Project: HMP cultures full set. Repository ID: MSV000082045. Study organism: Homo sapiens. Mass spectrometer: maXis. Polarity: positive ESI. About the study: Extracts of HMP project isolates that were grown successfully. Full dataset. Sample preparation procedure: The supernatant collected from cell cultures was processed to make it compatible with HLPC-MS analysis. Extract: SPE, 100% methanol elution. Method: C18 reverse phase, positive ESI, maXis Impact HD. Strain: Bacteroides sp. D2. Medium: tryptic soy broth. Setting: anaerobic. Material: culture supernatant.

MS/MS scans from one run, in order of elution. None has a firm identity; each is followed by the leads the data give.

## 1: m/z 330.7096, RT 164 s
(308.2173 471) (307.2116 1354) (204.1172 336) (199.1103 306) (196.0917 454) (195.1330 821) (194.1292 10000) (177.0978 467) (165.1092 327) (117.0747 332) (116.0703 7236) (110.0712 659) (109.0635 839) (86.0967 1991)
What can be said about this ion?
Low-mass fragments fit 116.0703 C5H10NO2+, 86.0967 C5H12N+. Commonly read as 86.0967 (leucine or isoleucine immonium), though other structures fit. No formula scored well. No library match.

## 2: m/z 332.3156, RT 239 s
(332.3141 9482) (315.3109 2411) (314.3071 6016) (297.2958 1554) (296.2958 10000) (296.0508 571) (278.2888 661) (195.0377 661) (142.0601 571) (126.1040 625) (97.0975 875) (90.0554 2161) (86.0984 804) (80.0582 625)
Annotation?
C19H42NO3+; most likely C19H41NO3 as [M+H]+. No structure assigned. (p = 0.73).
Peak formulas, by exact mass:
90.0554 = C3H8NO2+
296.2958 = C19H38NO+
332.3141 = C19H42NO3+ (precursor)

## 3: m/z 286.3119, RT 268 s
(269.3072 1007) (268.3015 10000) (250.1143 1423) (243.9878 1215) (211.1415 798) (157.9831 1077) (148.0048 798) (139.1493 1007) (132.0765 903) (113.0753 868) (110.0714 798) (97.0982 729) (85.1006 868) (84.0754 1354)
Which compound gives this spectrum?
Tentative composition C18H40NO+.

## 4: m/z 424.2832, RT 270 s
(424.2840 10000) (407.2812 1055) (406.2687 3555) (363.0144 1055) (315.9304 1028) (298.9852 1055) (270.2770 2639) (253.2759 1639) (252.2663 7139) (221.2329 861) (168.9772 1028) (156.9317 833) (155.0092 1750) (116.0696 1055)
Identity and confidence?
Tentative composition C20H43NO6P+. (p = 0.60).
Peak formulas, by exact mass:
116.0696 = C5H10NO2+
155.0092 = C3H8O5P+
252.2663 = C17H34N+
270.2770 = C17H36NO+
406.2687 = C20H41NO5P+
424.2840 = C20H43NO6P+ (precursor)

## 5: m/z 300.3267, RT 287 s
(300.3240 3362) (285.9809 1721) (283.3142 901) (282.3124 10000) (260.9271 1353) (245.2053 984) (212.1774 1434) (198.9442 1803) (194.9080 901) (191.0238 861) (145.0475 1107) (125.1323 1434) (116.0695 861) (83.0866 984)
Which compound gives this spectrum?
Tentative composition C19H42NO+.
